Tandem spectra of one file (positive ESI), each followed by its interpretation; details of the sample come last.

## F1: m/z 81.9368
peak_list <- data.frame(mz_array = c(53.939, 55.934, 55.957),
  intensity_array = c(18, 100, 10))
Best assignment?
Likely inorganic or metal-containing ion. (p = 0.80). Elutes at 0.9 min.

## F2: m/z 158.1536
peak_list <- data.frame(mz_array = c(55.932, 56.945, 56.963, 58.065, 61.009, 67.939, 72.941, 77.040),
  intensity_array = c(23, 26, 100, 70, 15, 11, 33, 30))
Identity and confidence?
Best ion formula, uncertain: C9H20NO+. This scan alone may not settle the call. Some main peaks are unassigned, so the spectrum may be mixed. Elutes at 0.5 min.

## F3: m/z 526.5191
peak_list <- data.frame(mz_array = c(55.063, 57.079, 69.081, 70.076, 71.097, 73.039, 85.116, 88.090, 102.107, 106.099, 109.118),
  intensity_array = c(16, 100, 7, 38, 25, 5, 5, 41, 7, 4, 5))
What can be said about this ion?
Ion formula C33H68NO3+; adduct and structure open. This scan alone may not settle the call. Some main peaks are unassigned, so the spectrum may be mixed. Elutes at 3.1 min.

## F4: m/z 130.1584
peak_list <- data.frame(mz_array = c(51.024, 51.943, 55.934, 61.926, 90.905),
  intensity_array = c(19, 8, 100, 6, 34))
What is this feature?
Best ion formula, uncertain: C8H20N+. Some main peaks are unassigned, so the spectrum may be mixed. Elutes at 0.4 min.

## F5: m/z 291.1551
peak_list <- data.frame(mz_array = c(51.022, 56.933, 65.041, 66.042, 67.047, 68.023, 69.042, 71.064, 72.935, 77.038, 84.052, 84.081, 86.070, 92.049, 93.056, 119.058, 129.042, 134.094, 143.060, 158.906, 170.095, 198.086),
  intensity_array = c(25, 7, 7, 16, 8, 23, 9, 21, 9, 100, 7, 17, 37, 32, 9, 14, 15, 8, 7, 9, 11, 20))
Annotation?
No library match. No confident formula. Low-mass fragments fit 86.070 C3H8N3+, 84.081 C5H10N+, 68.023 C2H2N3+. Commonly read as 84.081 (lysine or pipecolate immonium), though other structures fit. Elutes at 1.1 min.

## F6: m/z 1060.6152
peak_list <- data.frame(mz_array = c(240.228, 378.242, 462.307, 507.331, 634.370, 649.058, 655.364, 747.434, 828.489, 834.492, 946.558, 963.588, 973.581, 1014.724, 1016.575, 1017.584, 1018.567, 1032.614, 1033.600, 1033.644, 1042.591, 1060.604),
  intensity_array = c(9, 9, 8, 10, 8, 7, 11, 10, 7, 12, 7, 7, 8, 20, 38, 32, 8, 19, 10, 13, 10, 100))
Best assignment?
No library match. No confident formula. Precursor loses HCN to 1033.600, CO to 1032.614, C3H6 to 1018.567. Elutes at 1.6 min.

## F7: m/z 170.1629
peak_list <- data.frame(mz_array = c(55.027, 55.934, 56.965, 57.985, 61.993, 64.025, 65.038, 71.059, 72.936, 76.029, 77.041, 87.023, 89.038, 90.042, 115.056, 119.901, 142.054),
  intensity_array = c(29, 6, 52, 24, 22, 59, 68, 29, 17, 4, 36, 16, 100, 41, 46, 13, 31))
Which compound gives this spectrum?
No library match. No confident formula. Low-mass fragments fit 71.059 C3H7N2+, 55.027 C2H3N2+. Elutes at 1.1 min.

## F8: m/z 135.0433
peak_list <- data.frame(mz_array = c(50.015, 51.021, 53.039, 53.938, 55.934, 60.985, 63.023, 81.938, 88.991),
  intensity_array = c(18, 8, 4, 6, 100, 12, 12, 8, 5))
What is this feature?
Best ion formula, uncertain: C8H7O2+. Some main peaks are unassigned, so the spectrum may be mixed. Elutes at 0.9 min.

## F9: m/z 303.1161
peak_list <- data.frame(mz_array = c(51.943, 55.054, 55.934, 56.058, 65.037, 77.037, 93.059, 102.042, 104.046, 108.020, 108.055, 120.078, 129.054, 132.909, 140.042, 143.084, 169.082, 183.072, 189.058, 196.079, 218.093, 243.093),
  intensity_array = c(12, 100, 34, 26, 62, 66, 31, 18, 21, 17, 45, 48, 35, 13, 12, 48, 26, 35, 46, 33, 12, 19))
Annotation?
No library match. No confident formula. Precursor loses C2H4O2 to 243.093. Low-mass fragments fit 55.054 C4H7+. Elutes at 1.5 min.

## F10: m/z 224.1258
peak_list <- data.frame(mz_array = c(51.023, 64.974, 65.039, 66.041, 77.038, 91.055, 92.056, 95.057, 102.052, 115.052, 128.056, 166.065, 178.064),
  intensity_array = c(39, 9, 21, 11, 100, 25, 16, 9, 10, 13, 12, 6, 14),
  label = c("C4H3+ (C8H15NO3 lost)", NA, "C5H5+ (C7H13NO3 lost)", NA, "C6H5+ (C6H13NO3 lost)", "C7H7+ (C5H11NO3 lost)", NA, NA, NA, NA, NA, NA, NA))
What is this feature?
Best ion formula, uncertain: C12H18NO3+. This scan alone may not settle the call. (p = 0.89). Elutes at 1.5 min.

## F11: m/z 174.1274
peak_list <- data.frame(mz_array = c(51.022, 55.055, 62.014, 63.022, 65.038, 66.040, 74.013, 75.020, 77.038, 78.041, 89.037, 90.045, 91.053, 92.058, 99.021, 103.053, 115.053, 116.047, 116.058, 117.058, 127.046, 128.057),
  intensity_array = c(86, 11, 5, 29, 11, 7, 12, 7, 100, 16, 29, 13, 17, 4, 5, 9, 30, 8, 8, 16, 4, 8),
  label = c("C4H3+ (C8H13N lost)", "C4H7+ (C8H9N lost)", NA, "C5H3+ (C7H13N lost)", "C5H5+ (C7H11N lost)", NA, NA, NA, "C6H5+ (C6H11N lost)", NA, "C7H5+ (C5H11N lost)", NA, "C7H7+ (C5H9N lost)", NA, NA, "C8H7+ (C4H9N lost)", "C9H7+ (C3H9N lost)", NA, NA, NA, NA, NA))
Annotation?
[M+H]+ of C12H15N; best candidate, uncertain: 2,2,4-Trimethyl-1,2-dihydroquinoline, CC1=CC(C)(C)Nc2ccccc21. (p = 0.55). Elutes at 2.5 min.
Structure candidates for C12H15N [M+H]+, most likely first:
- 2,2,4-Trimethyl-1,2-dihydroquinoline, CC1=CC(C)(C)Nc2ccccc21, p=0.55
- something else, p=0.45

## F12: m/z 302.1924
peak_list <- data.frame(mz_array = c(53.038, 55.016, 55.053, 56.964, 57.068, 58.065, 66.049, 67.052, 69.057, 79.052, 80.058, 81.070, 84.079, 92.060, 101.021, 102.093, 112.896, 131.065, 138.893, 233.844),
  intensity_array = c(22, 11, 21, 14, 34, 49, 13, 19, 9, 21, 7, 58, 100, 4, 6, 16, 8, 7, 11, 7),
  label = c("C4H5+", NA, "C4H7+", NA, "C4H9+", "C3H8N+", NA, "C5H7+", NA, NA, NA, "C6H9+", NA, NA, NA, "C5H12NO+", NA, NA, NA, NA))
Which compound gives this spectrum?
C15H28NO5+; most likely C15H27NO5 as [M+H]+. No structure assigned. (p = 0.78). Elutes at 0.7 min.
Structure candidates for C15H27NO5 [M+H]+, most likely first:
- CC1(C)CC(OC(=O)CCC(=O)O)CC(C)(C)N1CCO, p=0.11
- CC1(C)CC(O)CC(C)(C)N1CCOC(=O)CCC(=O)O, p=0.04
- something else, p=0.85

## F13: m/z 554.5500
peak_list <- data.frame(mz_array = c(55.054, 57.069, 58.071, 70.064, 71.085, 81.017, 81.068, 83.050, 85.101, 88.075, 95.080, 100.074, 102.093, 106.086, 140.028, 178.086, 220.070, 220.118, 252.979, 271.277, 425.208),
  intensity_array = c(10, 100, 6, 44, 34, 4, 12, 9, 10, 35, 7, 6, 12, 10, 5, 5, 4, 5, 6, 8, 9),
  label = c("C4H7+", "C4H9+", NA, NA, "C5H11+", NA, "C6H9+", "C5H7O+", "C6H13+", NA, NA, NA, NA, NA, NA, NA, NA, NA, NA, NA, NA))
Identity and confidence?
Best ion formula, uncertain: C35H72NO3+. (p = 0.88). Elutes at 1.6 min.

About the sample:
Organism or sample type: Antarctic bacteria
Acquired on: Agilent QTOF
Study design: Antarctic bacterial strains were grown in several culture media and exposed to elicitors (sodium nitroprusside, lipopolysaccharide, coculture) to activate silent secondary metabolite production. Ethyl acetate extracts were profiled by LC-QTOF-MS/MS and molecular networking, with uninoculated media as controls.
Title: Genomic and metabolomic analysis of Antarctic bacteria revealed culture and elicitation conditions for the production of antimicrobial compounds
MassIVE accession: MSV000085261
